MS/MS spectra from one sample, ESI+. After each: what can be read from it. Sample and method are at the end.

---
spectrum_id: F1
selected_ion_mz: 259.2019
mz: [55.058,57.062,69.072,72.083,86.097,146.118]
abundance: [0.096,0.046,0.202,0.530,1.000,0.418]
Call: Low-mass fragments fit 146.118 C7H16NO2+, 86.097 C5H12N+. No confident formula. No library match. Retention time: 12.8 min.

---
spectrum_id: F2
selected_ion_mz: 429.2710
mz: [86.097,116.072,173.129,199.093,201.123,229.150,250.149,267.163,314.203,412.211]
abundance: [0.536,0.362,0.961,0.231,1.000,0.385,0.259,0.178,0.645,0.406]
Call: Best ion formula, uncertain: C20H37N4O6+. Retention time: 12.8 min.
Fragment ions: 86.097 C5H12N+; 116.072 C5H10NO2+; 173.129 C8H17N2O2+; 199.093 C5H15N2O6+; 201.123 C9H17N2O3+; 267.163 C18H21NO+•

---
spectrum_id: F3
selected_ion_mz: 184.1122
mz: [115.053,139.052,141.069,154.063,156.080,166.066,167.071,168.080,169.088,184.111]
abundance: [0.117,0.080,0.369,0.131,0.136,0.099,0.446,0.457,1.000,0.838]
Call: Best ion formula, uncertain: C13H14N+. This spectrum alone may not be enough to confirm it. Retention time: 12.8 min.

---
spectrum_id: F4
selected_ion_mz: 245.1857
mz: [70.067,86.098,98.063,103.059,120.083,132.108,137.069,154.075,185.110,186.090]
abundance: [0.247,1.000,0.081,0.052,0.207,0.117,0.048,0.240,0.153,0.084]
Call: Best ion formula, uncertain: C12H25N2O3+. May be an in-source fragment. Retention time: 12.8 min.

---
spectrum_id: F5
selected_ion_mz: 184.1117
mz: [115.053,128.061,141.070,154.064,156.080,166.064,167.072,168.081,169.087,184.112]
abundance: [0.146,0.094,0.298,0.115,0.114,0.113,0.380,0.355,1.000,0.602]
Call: Best ion formula, uncertain: C13H14N+. This spectrum alone may not be enough to confirm it. Retention time: 12.8 min.

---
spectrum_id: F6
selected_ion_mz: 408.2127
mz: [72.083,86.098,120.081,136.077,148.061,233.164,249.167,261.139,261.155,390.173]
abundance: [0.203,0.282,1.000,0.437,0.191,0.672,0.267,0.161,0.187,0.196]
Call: Low-mass fragments fit 120.081 C8H10N+, 86.098 C5H12N+. No confident formula. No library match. Retention time: 12.8 min.

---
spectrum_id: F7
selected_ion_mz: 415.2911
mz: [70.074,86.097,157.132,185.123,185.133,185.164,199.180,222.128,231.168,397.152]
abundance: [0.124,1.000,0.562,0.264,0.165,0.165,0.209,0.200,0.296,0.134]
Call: Best ion formula, uncertain: C20H39N4O5+. Retention time: 12.8 min.
Fragment ions: 86.097 C5H12N+; 185.133 C14H17+; 185.164 C10H21N2O+; 199.180 C11H23N2O+; 222.128 C16H16N+

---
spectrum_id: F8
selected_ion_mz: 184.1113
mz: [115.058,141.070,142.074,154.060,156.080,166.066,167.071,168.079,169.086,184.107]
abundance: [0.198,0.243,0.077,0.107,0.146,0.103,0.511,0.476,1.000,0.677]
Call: Neutral losses: C2H4 to 156.080. Low-mass fragments fit 141.070 C11H9+. No confident formula. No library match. Retention time: 12.9 min.

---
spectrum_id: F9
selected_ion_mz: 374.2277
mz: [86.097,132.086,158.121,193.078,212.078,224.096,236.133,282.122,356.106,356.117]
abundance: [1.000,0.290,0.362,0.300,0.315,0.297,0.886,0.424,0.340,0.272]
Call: Low-mass fragments fit 86.097 C5H12N+. No confident formula. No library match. Retention time: 12.9 min.

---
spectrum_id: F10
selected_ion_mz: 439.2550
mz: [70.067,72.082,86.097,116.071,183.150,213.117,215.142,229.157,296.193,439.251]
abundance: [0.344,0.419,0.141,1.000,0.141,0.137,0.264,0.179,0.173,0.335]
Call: C21H35N4O6+; most likely C21H34N4O6 as [M+H]+. No structure assigned. Retention time: 12.9 min.
Fragment ions: 86.097 C5H12N+; 116.071 C5H10NO2+; 183.150 C10H19N2O+; 213.117 C14H15NO+•; 229.157 C14H19N3+•; 439.251 precursor

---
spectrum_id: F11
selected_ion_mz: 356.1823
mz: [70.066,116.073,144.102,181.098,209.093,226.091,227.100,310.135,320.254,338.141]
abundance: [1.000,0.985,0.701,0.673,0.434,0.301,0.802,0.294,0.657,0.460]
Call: Low-mass fragments fit 70.066 C4H8N+. No confident formula. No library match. Retention time: 12.9 min.

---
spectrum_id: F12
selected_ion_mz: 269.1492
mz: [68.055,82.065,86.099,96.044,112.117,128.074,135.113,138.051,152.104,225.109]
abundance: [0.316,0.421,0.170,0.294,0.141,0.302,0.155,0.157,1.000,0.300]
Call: Best ion formula, uncertain: C13H21N2O4+. This spectrum alone may not be enough to confirm it. Retention time: 12.9 min.

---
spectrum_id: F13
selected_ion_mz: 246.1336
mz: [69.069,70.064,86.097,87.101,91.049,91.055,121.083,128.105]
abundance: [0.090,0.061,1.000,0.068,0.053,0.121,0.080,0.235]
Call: Candidate ion formulas, none certain: C11H20NO5+, score 0.54. If right, neutral C11H19NO5, [M+H]+. Under C11H20NO5+: assigned ions: 91.055 C7H7+, 86.097 C5H12N+, 70.064 C4H8N+, 69.069 C5H9+. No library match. Retention time: 13.0 min.

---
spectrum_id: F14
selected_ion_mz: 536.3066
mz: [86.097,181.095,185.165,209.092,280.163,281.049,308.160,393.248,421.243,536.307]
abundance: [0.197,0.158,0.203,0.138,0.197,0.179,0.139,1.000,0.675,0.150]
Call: C26H42N5O7+; most likely C26H41N5O7 as [M+H]+. No structure assigned. Retention time: 13.0 min.
Possible structures for C26H41N5O7 [M+H]+ (probability): CCC(C)C(NC(=O)C(NC(=O)C1CCCN1C(=O)C1CCC(=O)N1)C(C)C)C(=O)N1CCCC1C(=O)O (in silico) 11%; other 89%
Fragment ions: 86.097 C5H12N+; 185.165 C10H21N2O+; 209.092 C10H13N2O3+; 280.163 C9H22N5O5+; 308.160 C15H22N3O4+; 393.248 C20H33N4O4+; 421.243 C21H33N4O5+; 536.307 precursor

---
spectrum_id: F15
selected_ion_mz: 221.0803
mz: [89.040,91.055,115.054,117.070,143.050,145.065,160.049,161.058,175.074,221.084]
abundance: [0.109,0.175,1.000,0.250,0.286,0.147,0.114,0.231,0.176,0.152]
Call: C12H13O4+; most likely C12H12O4 as [M+H]+. No structure assigned. Retention time: 13.0 min.
Fragment ions: 91.055 C7H7+; 115.054 C9H7+; 117.070 C9H9+; 143.050 C10H7O+ (loss of C2H6O3); 145.065 C10H9O+ (loss of C2H4O3); 221.084 precursor

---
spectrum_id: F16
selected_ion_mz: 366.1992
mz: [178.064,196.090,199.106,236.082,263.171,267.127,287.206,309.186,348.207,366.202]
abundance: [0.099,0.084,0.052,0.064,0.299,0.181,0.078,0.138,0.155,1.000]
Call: Best ion formula, uncertain: C16H29N3NaO5+. This ion alone may not settle the call. Retention time: 13.0 min.

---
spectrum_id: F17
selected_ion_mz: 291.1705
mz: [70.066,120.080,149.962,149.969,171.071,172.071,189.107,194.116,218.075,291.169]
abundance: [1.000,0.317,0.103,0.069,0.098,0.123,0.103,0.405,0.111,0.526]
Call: Low-mass fragments fit 70.066 C4H8N+. No confident formula. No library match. Retention time: 13.0 min.

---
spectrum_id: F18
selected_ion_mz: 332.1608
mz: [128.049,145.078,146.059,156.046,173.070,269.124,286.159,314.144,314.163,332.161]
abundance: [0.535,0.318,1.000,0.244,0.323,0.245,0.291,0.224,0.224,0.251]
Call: Low-mass fragments fit 128.049 C9H6N+. No confident formula. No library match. Retention time: 13.0 min.

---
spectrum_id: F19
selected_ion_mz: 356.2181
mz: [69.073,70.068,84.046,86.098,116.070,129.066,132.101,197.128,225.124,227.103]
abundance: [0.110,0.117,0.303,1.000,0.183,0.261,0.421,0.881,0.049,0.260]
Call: The ion is C17H30N3O5+. Retention time: 13.0 min.
Fragment ions: 84.046 C4H6NO+; 116.070 C5H10NO2+; 129.066 C5H9N2O2+; 132.101 C6H14NO2+; 197.128 C10H17N2O2+; 225.124 C11H17N2O3+; 227.103 C10H15N2O4+

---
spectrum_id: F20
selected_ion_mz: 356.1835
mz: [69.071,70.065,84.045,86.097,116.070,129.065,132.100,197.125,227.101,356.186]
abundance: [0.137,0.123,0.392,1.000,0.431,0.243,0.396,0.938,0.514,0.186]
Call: Best ion formula, uncertain: C16H26N3O6+. A better scan would help confirm this. Retention time: 13.0 min.

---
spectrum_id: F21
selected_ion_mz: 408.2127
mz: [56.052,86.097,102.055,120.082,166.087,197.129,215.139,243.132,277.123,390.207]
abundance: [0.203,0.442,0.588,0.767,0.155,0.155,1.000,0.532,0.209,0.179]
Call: [M+H]+ of C20H29N3O6; a weak lead is Ile-Glu-Phe, CCC(C)C(N)C(=O)NC(CCC(=O)O)C(=O)NC(Cc1ccccc1)C(=O)O or something close to it. Retention time: 13.1 min.
Possible structures for C20H29N3O6 [M+H]+ (probability): Ile-Glu-Phe, CCC(C)C(N)C(=O)NC(CCC(=O)O)C(=O)NC(Cc1ccccc1)C(=O)O 17%; Leu-Glu-Phe, CC(C)CC(N)C(=O)NC(CCC(=O)O)C(=O)NC(Cc1ccccc1)C(=O)O 9%; Glu-Ile-Phe, CCC(C)C(NC(=O)C(N)CCC(=O)O)C(=O)NC(Cc1ccccc1)C(=O)O 4%; other 70%
Fragment ions: 86.097 C5H12N+; 102.055 C4H8NO2+; 120.082 C8H10N+; 166.087 C9H12NO2+; 197.129 C10H17N2O2+; 215.139 C10H19N2O3+; 277.123 C19H17O2+

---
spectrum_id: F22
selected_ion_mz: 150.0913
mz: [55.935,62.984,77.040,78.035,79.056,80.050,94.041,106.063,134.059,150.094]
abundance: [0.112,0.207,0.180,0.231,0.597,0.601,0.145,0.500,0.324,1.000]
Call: Low-mass fragments fit 80.050 C5H6N+. No confident formula. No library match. Retention time: 13.1 min.

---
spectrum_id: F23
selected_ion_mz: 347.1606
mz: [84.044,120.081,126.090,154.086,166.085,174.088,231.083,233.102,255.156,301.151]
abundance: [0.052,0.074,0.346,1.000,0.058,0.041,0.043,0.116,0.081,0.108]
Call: Low-mass fragments fit 120.081 C8H10N+, 84.044 C4H6NO+. No confident formula. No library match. Retention time: 13.1 min.

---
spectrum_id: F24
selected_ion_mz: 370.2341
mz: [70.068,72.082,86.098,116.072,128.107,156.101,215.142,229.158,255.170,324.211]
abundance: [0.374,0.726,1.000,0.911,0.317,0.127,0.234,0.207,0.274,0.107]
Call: Best ion formula, uncertain: C18H32N3O5+. A better scan would help confirm this. Retention time: 13.1 min.

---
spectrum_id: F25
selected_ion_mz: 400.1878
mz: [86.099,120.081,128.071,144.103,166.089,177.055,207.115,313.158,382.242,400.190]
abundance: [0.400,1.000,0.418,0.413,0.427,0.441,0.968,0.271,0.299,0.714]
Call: Best ion formula, uncertain: C21H26N3O5+. A better scan would help confirm this. Retention time: 13.1 min.

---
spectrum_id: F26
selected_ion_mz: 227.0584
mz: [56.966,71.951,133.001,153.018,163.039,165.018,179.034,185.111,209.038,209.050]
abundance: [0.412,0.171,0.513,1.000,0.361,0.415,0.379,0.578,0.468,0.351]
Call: Likely metal adduct ion. Retention time: 13.1 min.

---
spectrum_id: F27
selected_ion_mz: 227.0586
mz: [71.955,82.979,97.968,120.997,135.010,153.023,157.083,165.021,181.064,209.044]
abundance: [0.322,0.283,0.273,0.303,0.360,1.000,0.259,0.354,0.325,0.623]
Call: Reads as calcium adduct ion (CaC9H15O4+). A better scan would help confirm this. Retention time: 13.1 min.

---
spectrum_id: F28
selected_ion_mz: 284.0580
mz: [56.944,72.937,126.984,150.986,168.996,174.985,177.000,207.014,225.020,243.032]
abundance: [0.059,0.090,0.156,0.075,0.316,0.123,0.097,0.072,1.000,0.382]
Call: Candidate ion formulas, none certain: C12H14NO5S+, score 0.45. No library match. Retention time: 13.1 min.

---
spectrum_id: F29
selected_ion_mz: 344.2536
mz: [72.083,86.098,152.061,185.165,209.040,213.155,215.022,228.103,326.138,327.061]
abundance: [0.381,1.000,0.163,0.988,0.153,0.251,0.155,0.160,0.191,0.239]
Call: C17H34N3O4+; most likely C17H33N3O4 as [M+H]+. No structure assigned. Retention time: 13.2 min.

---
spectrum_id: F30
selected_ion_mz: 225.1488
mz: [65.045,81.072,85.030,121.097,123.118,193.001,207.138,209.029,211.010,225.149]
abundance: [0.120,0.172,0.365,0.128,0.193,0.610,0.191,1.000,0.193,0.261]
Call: Best ion formula, uncertain: C13H21O3+. Some main peaks are unassigned, so the spectrum may be mixed. Retention time: 13.2 min.

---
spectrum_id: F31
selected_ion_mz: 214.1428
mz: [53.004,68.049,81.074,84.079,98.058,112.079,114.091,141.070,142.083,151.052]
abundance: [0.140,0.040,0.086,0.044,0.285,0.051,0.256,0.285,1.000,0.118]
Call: Best ion formula, uncertain: C11H20NO3+. Some main peaks are unassigned, so the spectrum may be mixed. Retention time: 13.2 min.

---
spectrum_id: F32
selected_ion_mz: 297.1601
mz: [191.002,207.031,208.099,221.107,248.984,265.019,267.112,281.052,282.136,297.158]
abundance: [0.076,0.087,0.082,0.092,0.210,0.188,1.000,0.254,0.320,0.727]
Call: C18H21N2O2+; most likely C18H20N2O2 as [M+H]+. No structure assigned. Retention time: 13.2 min.
Fragment ions: 221.107 C15H13N2+ (loss of C3H8O2); 267.112 C16H15N2O2+ (loss of C2H6); 282.136 C17H18N2O2+•; 297.158 precursor

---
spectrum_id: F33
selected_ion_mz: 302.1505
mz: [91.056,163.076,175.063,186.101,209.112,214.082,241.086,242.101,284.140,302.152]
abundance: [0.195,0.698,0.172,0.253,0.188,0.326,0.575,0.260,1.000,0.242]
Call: Best ion formula, uncertain: C16H20N3O3+. Retention time: 13.2 min.
Fragment ions: 163.076 C10H11O2+; 175.063 C10H9NO2+•; 241.086 C15H13O3+ (loss of CH7N3); 284.140 C16H18N3O2+ (loss of H2O); 302.152 precursor

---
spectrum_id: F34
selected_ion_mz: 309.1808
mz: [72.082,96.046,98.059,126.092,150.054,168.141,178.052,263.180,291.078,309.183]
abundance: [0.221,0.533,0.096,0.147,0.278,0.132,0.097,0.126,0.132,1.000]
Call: C16H25N2O4+; most likely C16H24N2O4 as [M+H]+. No structure assigned. Retention time: 13.2 min.

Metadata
Source given for the study: vinegar
MS platform: Agilent 5977B,  TripleTOF5600
Material: commercial vinegar
Dataset: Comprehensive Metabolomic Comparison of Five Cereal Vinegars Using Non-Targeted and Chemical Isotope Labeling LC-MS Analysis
